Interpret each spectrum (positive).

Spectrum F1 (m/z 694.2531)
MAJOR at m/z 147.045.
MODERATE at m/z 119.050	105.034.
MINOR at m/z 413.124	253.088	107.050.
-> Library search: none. Ranked ion formulas (unconfirmed): C36H40NO13+, score 0.49. Small ions: 107.050 C7H7O+. It comes off at 6.0 min.

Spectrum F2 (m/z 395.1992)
MAJOR at m/z 395.199 [C23H27N2O4+ (precursor)]	301.072	272.129 [C16H18NO3+]	271.121 [C16H17NO3+•]	226.123 [C15H16NO+]	165.019 [C8H5O4+].
MODERATE at m/z 289.156 [C16H21N2O3+]	289.071	278.221	270.114 [C16H16NO3+]	212.108 [C14H14NO+]	198.092 [C13H12NO+]	189.113 [C9H17O4+]	183.030	163.039 [C9H7O3+]	124.076 [C7H10NO+]	121.089	120.081 [C8H10N+]	107.050 [C7H7O+]	105.070 [C8H9+]	95.086 [C7H11+]	91.055 [C7H7+]	81.070 [C6H9+]	79.055 [C6H7+]	67.055 [C5H7+]	55.055 [C4H7+].
MINOR at m/z 255.091	125.097 [C8H13O+].
-> Likely formula C23H26N2O4 ([M+H]+, ion C23H27N2O4+). A better scan would help confirm this. Confidence 0.70. It comes off at 6.0 min.

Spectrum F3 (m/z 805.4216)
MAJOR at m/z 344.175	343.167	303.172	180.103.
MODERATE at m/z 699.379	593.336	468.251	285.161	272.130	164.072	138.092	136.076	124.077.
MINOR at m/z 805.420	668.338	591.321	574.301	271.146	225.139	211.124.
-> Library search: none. Formula: undetermined. Small ions: 138.092 C8H12NO+, 136.076 C8H10NO+, 124.077 C7H10NO+. It comes off at 6.0 min.

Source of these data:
Source: Mus musculus
Acquired on: Q Exactive
Data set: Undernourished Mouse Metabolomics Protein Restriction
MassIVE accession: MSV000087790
